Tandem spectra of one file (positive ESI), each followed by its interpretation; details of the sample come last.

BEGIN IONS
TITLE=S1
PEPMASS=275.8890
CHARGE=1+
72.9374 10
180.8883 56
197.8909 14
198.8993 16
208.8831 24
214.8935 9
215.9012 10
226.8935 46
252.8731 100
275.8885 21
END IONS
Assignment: Reads as inorganic or metal-containing ion. Confidence 0.80. It comes off at 24.6 min.

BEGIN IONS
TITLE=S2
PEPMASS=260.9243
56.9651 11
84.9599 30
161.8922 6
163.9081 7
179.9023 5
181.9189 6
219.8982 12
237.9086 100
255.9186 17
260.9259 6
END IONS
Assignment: Reads as inorganic or metal-containing ion. Confidence 0.80. It comes off at 24.6 min.

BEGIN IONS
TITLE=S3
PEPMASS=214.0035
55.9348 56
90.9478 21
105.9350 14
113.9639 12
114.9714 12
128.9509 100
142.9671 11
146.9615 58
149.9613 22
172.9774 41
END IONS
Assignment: Reads as inorganic or metal-containing ion. Confidence 0.80. It comes off at 24.6 min.

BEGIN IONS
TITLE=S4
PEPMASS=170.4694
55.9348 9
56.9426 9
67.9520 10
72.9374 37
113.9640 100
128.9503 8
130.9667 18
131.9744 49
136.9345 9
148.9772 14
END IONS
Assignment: Reads as inorganic or metal-containing ion. Confidence 0.80. It comes off at 24.7 min.

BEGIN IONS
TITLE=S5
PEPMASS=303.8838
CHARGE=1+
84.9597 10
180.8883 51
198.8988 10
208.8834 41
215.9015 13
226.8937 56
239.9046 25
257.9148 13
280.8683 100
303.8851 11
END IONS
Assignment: Reads as inorganic or metal-containing ion. Confidence 0.80. It comes off at 24.8 min.

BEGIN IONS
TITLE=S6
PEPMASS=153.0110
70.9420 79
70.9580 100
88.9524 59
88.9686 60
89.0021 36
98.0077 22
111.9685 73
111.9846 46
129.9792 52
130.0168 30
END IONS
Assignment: Reads as inorganic or metal-containing ion. Confidence 0.80. It comes off at 24.8 min.

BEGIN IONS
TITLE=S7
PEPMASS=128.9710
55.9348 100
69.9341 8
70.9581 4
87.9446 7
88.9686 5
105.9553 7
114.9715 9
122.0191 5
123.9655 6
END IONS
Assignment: Reads as inorganic or metal-containing ion. Confidence 0.80. It comes off at 24.8 min.

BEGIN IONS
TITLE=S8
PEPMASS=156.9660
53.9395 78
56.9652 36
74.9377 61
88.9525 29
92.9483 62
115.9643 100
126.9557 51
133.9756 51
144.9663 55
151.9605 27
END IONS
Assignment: Reads as inorganic or metal-containing ion. Confidence 0.80. It comes off at 24.8 min.

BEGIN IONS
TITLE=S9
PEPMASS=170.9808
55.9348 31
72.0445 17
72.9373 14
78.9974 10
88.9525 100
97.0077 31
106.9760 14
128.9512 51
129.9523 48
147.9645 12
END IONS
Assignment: Reads as inorganic or metal-containing ion. Confidence 0.80. It comes off at 24.9 min.

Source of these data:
Instrument: Thermo Q-Exactive Focus
Run type: pooled QC
Data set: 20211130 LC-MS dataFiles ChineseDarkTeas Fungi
Tags: Chinese dark teas, fungi
Accession: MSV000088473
